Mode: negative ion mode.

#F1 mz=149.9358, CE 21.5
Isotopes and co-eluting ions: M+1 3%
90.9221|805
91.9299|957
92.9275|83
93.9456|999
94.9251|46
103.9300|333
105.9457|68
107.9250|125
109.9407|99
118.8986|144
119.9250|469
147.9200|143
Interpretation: Reads as inorganic or metal-containing ion. Confidence 0.80. Retention 6.8 min.

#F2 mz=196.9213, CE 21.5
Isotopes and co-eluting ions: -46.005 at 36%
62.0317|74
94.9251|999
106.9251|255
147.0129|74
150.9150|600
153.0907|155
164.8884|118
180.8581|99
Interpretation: Reads as inorganic or metal-containing ion. Confidence 0.80. Retention 6.8 min.

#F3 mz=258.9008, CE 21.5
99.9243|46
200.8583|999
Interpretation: Reads as inorganic or metal-containing ion. A better scan would help confirm this. Confidence 0.78. Retention 6.8 min.

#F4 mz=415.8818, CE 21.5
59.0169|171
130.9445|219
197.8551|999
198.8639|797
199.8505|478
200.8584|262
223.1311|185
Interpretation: Reads as inorganic or metal-containing ion. Confidence 0.80. The spectrum may be mixed. Retention 6.8 min.

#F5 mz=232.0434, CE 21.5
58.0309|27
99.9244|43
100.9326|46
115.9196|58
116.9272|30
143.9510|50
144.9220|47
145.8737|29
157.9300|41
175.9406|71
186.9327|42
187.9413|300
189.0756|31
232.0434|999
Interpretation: Reads as inorganic or metal-containing ion. Confidence 0.80. The spectrum may be mixed. Retention 6.7 min.

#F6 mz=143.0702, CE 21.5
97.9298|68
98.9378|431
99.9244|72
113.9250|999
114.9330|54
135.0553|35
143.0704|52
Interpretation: Reads as inorganic or metal-containing ion. Confidence 0.80. The spectrum may be mixed. Retention 6.7 min.

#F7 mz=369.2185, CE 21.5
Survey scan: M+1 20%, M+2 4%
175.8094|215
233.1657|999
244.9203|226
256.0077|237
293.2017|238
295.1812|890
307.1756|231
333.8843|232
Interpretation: Tentative composition C22H29N2O3-. A better scan would help confirm this. Confidence 0.84. Retention 6.7 min.
Annotated peaks: 233.1657 C14H21N2O- | 293.2017 C20H25N2- (C2H4O3 lost) | 295.1812 C19H23N2O- (C3H6O2 lost)

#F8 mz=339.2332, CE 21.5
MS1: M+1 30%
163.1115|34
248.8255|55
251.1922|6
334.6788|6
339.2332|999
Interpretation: Tentative composition C23H31O2-. Retention 6.7 min.

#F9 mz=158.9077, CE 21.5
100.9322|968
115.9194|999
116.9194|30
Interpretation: Reads as inorganic or metal-containing ion. Confidence 0.80. The spectrum may be mixed. Retention 6.8 min.

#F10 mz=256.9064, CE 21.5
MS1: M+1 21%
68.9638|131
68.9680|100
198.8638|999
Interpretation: Reads as inorganic or metal-containing ion. A better scan would help confirm this. Confidence 0.78. Retention 6.8 min.

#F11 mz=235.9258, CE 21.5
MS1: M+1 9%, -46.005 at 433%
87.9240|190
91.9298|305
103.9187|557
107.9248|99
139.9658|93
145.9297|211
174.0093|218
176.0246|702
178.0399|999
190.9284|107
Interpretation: Reads as inorganic or metal-containing ion. Confidence 0.80. Retention 6.7 min.

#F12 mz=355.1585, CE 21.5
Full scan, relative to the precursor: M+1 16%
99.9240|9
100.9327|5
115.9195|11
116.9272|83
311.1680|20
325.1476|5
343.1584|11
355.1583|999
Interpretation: Likely iron adduct ion: FeC17H31O4-. Confidence 0.54. Retention 6.7 min.

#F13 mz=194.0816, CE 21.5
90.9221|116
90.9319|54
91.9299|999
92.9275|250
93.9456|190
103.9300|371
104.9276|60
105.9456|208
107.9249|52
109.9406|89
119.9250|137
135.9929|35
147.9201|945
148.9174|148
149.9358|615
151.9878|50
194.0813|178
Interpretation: Reads as inorganic or metal-containing ion. Confidence 0.80. The spectrum may be mixed. Retention 6.8 min.

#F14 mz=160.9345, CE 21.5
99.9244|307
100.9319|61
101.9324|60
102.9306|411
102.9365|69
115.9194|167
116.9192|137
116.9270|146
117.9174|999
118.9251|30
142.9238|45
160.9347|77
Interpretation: Reads as inorganic or metal-containing ion. Confidence 0.80. The spectrum may be mixed. Retention 6.8 min.

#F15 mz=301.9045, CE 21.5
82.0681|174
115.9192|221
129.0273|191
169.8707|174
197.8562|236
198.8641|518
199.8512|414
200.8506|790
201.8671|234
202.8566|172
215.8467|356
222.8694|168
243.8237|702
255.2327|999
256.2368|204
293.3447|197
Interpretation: Reads as inorganic or metal-containing ion. Confidence 0.80. The spectrum may be mixed. Retention 6.7 min.

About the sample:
Species: Solanum lycopersicum
Acquired on: Thermo Q Exactive Plus Orbitrap
Study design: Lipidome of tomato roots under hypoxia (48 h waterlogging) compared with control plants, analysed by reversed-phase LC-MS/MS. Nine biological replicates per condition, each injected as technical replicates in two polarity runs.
Sample metadata: method: C30 reversed phase, negative mode; extract: isopropanol/chloroform/methanol lipid extraction; strain: Moneymaker; treatment: control (no waterlogging); material: roots
Study: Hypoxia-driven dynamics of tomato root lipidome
